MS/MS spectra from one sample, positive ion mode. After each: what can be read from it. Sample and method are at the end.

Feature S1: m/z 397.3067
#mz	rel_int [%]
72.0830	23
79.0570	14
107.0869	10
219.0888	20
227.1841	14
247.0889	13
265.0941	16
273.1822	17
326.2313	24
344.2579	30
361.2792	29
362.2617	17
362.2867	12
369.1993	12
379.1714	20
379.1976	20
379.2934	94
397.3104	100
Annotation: No annotation. It comes off at 705 s.

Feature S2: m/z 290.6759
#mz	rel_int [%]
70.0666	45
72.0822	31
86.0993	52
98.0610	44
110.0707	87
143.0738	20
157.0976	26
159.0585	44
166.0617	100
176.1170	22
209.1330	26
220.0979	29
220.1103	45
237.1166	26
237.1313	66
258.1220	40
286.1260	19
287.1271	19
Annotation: Unassigned. It comes off at 695 s.

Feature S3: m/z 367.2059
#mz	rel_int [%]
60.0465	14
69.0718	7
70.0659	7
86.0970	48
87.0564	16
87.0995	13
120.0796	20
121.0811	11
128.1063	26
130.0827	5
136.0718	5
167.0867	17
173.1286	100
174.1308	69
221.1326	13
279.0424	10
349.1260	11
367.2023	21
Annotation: [M+H]+ of C18H27N3O5; a weak lead is Ser-Leu-Phe, CC(C)CC(NC(=O)C(N)CO)C(=O)NC(Cc1ccccc1)C(=O)O or something close to it. What was isolated is the M+1 isotope of that ion. It comes off at 697 s.

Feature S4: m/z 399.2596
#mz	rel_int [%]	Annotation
69.0723	3
70.0669	44
84.0842	3
86.0960	17	C5H12N+
127.0856	11
143.0848	2
143.1249	2
155.0797	20
173.0946	5
183.1489	8	C10H19N2O+
211.1441	16	C11H19N2O2+ (C8H16N2O3 lost)
215.1357	6
237.0945	2
240.1749	4	C17H22N+ (C2H13N3O5 lost)
254.1214	2
286.1750	100	C13H24N3O4+ (C6H11NO lost)
381.1939	3
399.2569	40	C19H35N4O5+ (precursor)
Annotation: Ion C19H35N4O5+, likely [M+H]+ of C19H34N4O5; structure open. A better scan would help confirm this. It comes off at 695 s.

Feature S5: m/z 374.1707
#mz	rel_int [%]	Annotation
70.0684	50
73.0497	7
84.0469	28
86.0988	24
116.0711	62	C5H10NO2+
120.0402	7
120.0807	100	C8H10N+
148.0912	11
167.0839	35
186.0856	14
203.1266	7
231.1110	73
251.9614	8
263.1265	16
268.0007	11
269.9901	8
284.0399	17
358.0636	42
Annotation: Ion C19H24N3O5+, likely [M+H]+ of C19H23N3O5; structure open. It comes off at 705 s.
Structure candidates for C19H23N3O5 [M+H]+, most likely first: O=C1CCC(C(=O)NC(Cc2ccccc2)C(=O)N2CCCC2C(=O)O)N1: 38%; C=C(NC(C)=O)C(=O)NC(Cc1ccccc1)C(=O)N1CCCC1C(=O)O (in silico): 4%; none of these: 58%

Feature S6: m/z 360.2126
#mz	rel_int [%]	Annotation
56.0527	21
72.0828	16
86.0979	82
88.0370	20
120.0812	18	C8H10N+
134.0579	18
139.0840	43
150.0917	26	C9H12NO+
158.1023	12
166.0811	23
167.0809	79	C8H11N2O2+ (C8H19NO4 lost)
195.0688	35	C13H9NO+•
201.1227	100	C9H17N2O3+ (C7H13NO3 lost)
203.1150	27
240.1194	11	C7H18N3O6+ (C9H12 lost)
249.1212	46
278.2052	24
342.1432	13
Annotation: Ion C16H30N3O6+, likely [M+H]+ of C16H29N3O6; structure open. A better scan would help confirm this. It comes off at 702 s.

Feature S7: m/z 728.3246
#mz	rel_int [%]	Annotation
70.0676	4
195.0775	3
227.1012	4
240.0997	8
241.0808	2
258.1099	3
263.1400	40	C14H19N2O3+
314.1837	2
337.1538	3
360.1933	100
369.1396	7
403.1619	3
466.1943	10	C20H28N5O8+
489.2382	4
585.2803	2
710.3043	2
710.3356	3
728.3215	31	C34H46N7O11+ (precursor)
Annotation: Ion C34H46N7O11+, likely [M+H]+ of C34H45N7O11; structure open. It comes off at 706 s.

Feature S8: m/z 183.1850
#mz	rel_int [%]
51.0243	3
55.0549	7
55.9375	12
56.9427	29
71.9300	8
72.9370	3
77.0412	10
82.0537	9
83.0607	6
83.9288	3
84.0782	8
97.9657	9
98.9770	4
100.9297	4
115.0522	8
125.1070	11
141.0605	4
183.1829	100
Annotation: By mass alone: 125.1070 C7H13N2+, 83.0607 C4H7N2+, 55.0549 C4H7+. It comes off at 702 s.

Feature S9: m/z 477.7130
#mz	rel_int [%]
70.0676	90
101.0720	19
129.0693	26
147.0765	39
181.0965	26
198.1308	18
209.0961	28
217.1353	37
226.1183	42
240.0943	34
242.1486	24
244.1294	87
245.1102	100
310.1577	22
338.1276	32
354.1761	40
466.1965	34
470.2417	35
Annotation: By mass alone: 147.0765 C5H11N2O3+, 101.0720 C4H9N2O+. It comes off at 700 s.

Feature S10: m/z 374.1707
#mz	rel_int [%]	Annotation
70.0668	59
84.0479	25
86.0961	13	C5H12N+
93.0727	7
103.0543	7	C8H7+
116.0702	100	C5H10NO2+
120.0814	85	C8H10N+
158.0526	13
167.0774	6
186.0875	42	C7H12N3O3+ (C12H12O2 lost)
231.1106	87
249.9912	6
268.0065	6
269.0078	6
272.1394	6	C15H18N3O2+ (C4H6O3 lost)
284.0911	8	C16H14NO4+ (C3H10N2O lost)
311.2001	8
358.0744	20
Annotation: [M+H]+ of C19H23N3O5; a weak lead is O=C1CCC(C(=O)NC(Cc2ccccc2)C(=O)N2CCCC2C(=O)O)N1 or something close to it. It comes off at 708 s.
Structure candidates, most likely first: O=C1CCC(C(=O)NC(Cc2ccccc2)C(=O)N2CCCC2C(=O)O)N1 as [M+H]+: 58%; Glu-Phe-Pro, NC(CCC(=O)O)C(=O)NC(Cc1ccccc1)C(=O)N1CCCC1C(=O)O as [M+H-H2O]+: 8%; none of these: 34%

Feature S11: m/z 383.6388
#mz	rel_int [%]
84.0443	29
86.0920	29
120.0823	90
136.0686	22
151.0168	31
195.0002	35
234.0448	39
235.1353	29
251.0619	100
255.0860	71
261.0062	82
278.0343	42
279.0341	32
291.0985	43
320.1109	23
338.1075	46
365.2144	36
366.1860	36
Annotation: By mass alone: 84.0443 C4H6NO+. Often a marker: 84.0443 (glutamate or glutamine fragment); isomers are possible. It comes off at 705 s.

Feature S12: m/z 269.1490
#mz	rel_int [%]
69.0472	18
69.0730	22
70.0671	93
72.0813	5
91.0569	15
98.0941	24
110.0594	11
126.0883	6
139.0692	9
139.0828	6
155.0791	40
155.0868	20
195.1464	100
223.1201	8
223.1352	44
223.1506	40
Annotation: Best ion formula, uncertain: C13H21N2O4+. A better scan would help confirm this. Some main peaks are unassigned, so the spectrum may be mixed. It comes off at 696 s.

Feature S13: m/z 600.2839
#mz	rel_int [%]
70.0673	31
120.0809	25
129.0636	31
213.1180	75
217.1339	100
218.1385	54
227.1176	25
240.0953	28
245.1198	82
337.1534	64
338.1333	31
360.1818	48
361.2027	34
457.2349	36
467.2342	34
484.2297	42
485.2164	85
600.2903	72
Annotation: Ion C29H39N6O8+, likely [M+H]+ of C29H38N6O8; structure open. Class: Polypeptides. What was isolated is the M+1 isotope of that ion. It comes off at 698 s.

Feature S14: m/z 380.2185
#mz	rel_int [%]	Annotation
74.0614	38
86.0977	66	C5H12N+
120.0819	66	C8H10N+
125.1078	20	C7H13N2+
128.0505	11	C9H6N+
142.1222	56	C8H16NO+
152.1062	45	C9H14NO+
166.0885	58
169.1310	12
176.1115	14
186.1133	16	C9H16NO3+ (C10H14N2O2 lost)
187.1411	100
215.1406	63	C10H19N2O3+ (C9H11NO2 lost)
221.1275	19	C12H17N2O2+ (C7H13NO3 lost)
249.1170	30	C17H15NO+•
267.1299	66
267.1442	15
380.2143	23	C19H30N3O5+ (precursor)
Annotation: Composition C19H30N3O5+; not identified further. It comes off at 706 s.

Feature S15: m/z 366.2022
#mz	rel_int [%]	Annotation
60.0457	8
69.0713	3
86.0980	30
87.0569	5
103.0552	1
105.0669	2
108.0844	1
120.0810	12	C8H10N+
128.1051	14
166.0865	9	C9H12NO2+
173.1278	100	C8H17N2O2+ (C10H11NO3 lost)
201.1235	12	C9H17N2O3+ (C9H11NO2 lost)
253.1499	1
348.1233	1
Annotation: [M+H]+ of C18H27N3O5; a weak lead is Ser-Leu-Phe, CC(C)CC(NC(=O)C(N)CO)C(=O)NC(Cc1ccccc1)C(=O)O or something close to it. It comes off at 695 s.
Structure candidates for C18H27N3O5 [M+H]+, most likely first: Ser-Leu-Phe, CC(C)CC(NC(=O)C(N)CO)C(=O)NC(Cc1ccccc1)C(=O)O: 26%; Ser-Ile-Phe, CCC(C)C(NC(=O)C(N)CO)C(=O)NC(Cc1ccccc1)C(=O)O: 7%; none of these: 67%

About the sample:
Source given for the study: vinegar
Mass spectrometer: Agilent 5977B,  TripleTOF5600
Run details: material: commercial vinegar
Data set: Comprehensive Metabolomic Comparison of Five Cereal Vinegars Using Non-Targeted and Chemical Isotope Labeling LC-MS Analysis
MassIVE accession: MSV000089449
